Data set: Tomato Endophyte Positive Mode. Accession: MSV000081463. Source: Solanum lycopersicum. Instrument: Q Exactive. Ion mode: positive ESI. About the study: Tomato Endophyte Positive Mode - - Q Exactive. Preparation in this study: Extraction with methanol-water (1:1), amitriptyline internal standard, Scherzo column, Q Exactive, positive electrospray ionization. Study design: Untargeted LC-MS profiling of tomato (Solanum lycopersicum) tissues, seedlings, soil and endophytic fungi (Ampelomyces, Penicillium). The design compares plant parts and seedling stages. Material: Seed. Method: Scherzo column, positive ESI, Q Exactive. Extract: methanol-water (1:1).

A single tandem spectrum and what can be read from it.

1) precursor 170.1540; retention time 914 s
strong (>30%): 128.1435 [C8H18N+ loss of C2H2O] 170.1541 [C10H20NO+ (precursor)]
medium (5-30%): 111.1169 [C8H15+ loss of C2H5NO]
weak (<5%): 84.1002 153.9019 126.1590
Annotation: Likely formula C10H19NO ([M+H]+, ion C10H20NO+). Estimated probability 0.90.
